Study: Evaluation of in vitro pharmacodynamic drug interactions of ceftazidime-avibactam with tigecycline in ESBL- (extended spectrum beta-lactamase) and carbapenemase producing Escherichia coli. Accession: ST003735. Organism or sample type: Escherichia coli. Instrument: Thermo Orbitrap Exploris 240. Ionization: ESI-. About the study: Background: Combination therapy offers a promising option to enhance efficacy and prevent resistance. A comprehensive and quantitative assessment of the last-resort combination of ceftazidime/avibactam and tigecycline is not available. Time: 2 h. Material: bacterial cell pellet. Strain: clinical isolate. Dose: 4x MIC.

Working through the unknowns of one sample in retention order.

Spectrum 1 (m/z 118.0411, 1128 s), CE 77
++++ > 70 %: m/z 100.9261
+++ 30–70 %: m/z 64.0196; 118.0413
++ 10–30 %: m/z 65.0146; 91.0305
Likely formula C6H5N3 ([M-H]-, ion C6H4N3-). The spectrum may be mixed.

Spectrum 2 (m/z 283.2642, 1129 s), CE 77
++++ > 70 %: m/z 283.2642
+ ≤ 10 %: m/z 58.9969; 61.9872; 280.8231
Composition C18H35O2-; not identified further.

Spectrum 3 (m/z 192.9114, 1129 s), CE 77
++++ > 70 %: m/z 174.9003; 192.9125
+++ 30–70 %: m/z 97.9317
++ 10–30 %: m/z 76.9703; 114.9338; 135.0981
Likely inorganic or metal-containing ion. A better scan would help confirm this.

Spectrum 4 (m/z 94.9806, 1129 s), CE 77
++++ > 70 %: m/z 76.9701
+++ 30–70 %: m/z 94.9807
Composition CH3O3S-; not identified further. A better scan would help confirm this.
Fragment ions: 94.9807 = CH3O3S- precursor; 76.9701 = CHO2S-
Chance of each structure for CH4O3S [M-H]-: Methanesulfonic acid, CS(=O)(=O)O, p=26%; C=S(=O)(O)O, p=5%; hydroxymethanesulfinic acid, O=S(O)CO, p=3%; not listed, p=66%

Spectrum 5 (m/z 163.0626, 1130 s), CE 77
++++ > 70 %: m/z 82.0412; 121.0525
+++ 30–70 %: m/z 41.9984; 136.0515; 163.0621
Likely formula C7H8N4O ([M-H]-, ion C7H7N4O-).
Fragment ions: 163.0621 = C7H7N4O- precursor; 136.0515 = C6H6N3O-; 121.0525 = C5H5N4-; 82.0412 = C3H4N3-; 41.9984 = CNO-

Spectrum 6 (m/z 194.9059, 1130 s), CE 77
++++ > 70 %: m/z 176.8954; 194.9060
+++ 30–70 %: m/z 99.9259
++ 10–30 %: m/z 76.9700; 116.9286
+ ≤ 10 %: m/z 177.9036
Likely inorganic or metal-containing ion.

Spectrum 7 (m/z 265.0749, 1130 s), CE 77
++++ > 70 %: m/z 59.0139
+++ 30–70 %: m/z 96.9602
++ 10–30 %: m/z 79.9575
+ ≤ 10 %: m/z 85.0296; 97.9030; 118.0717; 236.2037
Ion formula probably C10H17O6S-. A better scan would help confirm this.
Fragment ions: 96.9602 = HO4S-; 85.0296 = C4H5O2-; 59.0139 = C2H3O2-

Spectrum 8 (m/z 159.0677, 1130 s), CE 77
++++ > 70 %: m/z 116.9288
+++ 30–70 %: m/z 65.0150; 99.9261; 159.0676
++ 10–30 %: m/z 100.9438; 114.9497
Composition C8H7N4-; not identified further. A better scan would help confirm this. Some main peaks are unassigned, so the spectrum may be mixed. The spectrum may be mixed.

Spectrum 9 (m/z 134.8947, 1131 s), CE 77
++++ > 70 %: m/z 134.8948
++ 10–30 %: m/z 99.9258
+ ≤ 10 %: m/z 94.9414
Likely inorganic or metal-containing ion. A better scan would help confirm this. The spectrum may be mixed.

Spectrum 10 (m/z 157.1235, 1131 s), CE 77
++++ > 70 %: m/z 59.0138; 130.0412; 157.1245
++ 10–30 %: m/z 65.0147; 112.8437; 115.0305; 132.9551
Likely formula C9H18O2 ([M-H]-, ion C9H17O2-). The spectrum may be mixed.

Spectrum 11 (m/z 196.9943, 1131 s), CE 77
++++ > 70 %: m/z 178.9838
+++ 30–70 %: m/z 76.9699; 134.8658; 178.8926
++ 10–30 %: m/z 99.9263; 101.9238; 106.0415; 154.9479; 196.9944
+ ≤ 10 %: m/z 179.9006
Likely inorganic or metal-containing ion. The spectrum may be mixed.

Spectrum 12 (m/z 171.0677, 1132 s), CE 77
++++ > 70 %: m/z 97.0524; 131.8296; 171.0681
Composition C9H7N4-; not identified further. A better scan would help confirm this. The spectrum may be mixed.

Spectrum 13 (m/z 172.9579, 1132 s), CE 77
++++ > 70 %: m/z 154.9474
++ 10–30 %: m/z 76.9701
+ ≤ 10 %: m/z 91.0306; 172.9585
Likely inorganic or metal-containing ion.

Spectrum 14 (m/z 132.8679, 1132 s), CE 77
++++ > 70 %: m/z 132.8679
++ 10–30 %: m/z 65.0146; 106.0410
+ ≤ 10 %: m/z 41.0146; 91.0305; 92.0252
Not annotated.

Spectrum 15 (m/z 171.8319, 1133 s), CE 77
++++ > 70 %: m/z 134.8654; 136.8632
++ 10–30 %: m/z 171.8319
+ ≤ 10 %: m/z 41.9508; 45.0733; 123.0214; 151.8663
Likely inorganic or metal-containing ion. The spectrum may be mixed.

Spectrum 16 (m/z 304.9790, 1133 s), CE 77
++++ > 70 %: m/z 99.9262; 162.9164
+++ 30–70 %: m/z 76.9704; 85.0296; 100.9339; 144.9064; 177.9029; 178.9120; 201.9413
Likely inorganic or metal-containing ion.

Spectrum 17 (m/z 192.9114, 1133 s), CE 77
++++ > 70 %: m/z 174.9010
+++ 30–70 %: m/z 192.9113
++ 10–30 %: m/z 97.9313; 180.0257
Likely inorganic or metal-containing ion. A better scan would help confirm this.

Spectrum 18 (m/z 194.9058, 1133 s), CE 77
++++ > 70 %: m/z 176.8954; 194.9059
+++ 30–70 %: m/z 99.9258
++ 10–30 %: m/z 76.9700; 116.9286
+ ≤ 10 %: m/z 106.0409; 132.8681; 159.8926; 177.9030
Likely inorganic or metal-containing ion.

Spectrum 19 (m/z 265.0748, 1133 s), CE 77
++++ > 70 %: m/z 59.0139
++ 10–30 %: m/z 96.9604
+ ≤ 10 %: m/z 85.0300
Ion formula probably C10H17O6S-. A better scan would help confirm this.
Fragment ions: 96.9604 = HO4S-; 85.0300 = C4H5O2-; 59.0139 = C2H3O2-

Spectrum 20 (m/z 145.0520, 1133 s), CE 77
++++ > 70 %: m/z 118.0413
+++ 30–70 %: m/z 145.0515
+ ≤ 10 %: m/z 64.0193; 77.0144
Likely formula C7H6N4 ([M-H]-, ion C7H5N4-). A better scan would help confirm this.
Fragment ions: 145.0515 = C7H5N4- precursor; 118.0413 = C6H4N3-; 77.0144 = C4HN2-; 64.0193 = C4H2N-

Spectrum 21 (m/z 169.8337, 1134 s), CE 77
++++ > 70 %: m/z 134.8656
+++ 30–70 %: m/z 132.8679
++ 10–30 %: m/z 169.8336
Likely inorganic or metal-containing ion. A better scan would help confirm this.

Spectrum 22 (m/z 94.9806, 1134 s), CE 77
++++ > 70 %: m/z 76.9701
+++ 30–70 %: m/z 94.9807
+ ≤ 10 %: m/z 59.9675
Likely formula CH4O3S ([M-H]-, ion CH3O3S-). A better scan would help confirm this.
Fragment ions: 94.9807 = CH3O3S- precursor; 76.9701 = CHO2S-
Chance of each structure for CH4O3S [M-H]-: Methanesulfonic acid, CS(=O)(=O)O, p=29%; C=S(=O)(O)O, p=5%; hydroxymethanesulfinic acid, O=S(O)CO, p=3%; not listed, p=63%
